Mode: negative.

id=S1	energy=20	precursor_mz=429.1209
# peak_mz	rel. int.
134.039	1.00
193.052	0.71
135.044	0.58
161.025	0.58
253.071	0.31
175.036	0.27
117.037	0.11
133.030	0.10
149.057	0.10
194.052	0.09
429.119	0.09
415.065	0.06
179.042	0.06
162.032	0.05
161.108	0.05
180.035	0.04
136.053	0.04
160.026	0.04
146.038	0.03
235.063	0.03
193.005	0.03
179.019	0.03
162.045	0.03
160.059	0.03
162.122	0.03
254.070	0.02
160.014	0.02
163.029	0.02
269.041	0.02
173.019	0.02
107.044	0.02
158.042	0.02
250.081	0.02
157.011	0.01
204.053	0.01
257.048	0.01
[M-H]- of C22H22O9; a weak lead is COc1cc(C=CC(=O)OCC(CO)OC(=O)C=Cc2ccc(O)c(O)c2)ccc1O or something close to it. It comes off at 0.3 min.
Peak assignments: 133.030 C8H5O2- | 135.044 C8H7O2- | 161.025 C9H5O3- | 193.052 C10H9O4- | 253.071 C12H13O6- | 429.119 C22H21O9- (precursor)

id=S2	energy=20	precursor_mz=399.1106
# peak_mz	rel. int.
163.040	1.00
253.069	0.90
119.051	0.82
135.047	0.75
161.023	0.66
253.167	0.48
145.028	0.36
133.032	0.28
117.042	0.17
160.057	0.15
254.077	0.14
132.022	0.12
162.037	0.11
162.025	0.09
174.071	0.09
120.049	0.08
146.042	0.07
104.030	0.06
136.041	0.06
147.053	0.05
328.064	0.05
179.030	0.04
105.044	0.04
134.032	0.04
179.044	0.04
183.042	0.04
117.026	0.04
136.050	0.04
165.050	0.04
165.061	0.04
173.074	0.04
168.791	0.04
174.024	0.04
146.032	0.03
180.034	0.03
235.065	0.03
[M-H]- of C21H20O8; a weak lead is O=C(C=Cc1ccc(O)cc1)OCC(O)COC(=O)C=Cc1ccc(O)c(O)c1 or something close to it. It comes off at 0.3 min.
Chance of each structure for C21H20O8 [M-H]-: 0.12 O=C(C=Cc1ccc(O)cc1)OCC(O)COC(=O)C=Cc1ccc(O)c(O)c1 | 0.04 O=C(C=Cc1ccc(O)c(O)c1)OCC(CO)OC(=O)C=Cc1ccc(O)cc1 (in silico) | 0.03 O=C(C=Cc1ccc(O)cc1)OCC(CO)OC(=O)C=Cc1ccc(O)c(O)c1 (in silico) | 0.81 not listed
Peak assignments: 119.051 C8H7O- | 135.047 C8H7O2- | 145.028 C9H5O2- | 163.040 C9H7O3-

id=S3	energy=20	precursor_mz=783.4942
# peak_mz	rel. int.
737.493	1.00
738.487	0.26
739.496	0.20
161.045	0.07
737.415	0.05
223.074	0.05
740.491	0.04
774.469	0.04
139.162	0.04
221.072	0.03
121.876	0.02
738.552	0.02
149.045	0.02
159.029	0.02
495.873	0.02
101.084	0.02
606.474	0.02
Best ion formula, uncertain: C42H71O13-. A better scan would help confirm this. It comes off at 2.9 min.
Peak assignments: 161.045 C6H9O5- | 737.493 C41H69O11- (loss of CH2O2)

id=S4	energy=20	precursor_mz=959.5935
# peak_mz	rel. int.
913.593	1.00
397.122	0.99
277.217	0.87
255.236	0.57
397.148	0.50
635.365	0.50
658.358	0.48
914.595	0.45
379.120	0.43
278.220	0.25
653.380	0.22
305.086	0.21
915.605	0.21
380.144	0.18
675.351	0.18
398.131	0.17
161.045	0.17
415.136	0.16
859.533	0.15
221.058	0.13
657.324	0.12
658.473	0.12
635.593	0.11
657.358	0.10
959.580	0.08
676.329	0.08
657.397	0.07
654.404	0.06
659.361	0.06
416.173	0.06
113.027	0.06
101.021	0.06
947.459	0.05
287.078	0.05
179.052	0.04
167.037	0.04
Best ion formula, uncertain: C50H88O15P-. It comes off at 3.9 min.
Peak assignments: 161.045 C6H9O5- | 167.037 C8H7O4- | 179.052 C13H7O- | 221.058 C8H14O5P- | 255.236 C16H31O2- | 277.217 C18H29O2- | 287.078 C12H15O8- | 305.086 C12H17O9- | 657.324 C29H54O14P- | 657.397 C31H62O12P- | 675.351 C33H56O12P- | 959.580 C50H88O15P- (precursor)

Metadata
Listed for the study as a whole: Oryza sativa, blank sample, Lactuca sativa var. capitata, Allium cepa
MS platform: Waters Xevo G2 Q-Tof
This injection: organism: Ananas comosus; tissue: pericarp
Study: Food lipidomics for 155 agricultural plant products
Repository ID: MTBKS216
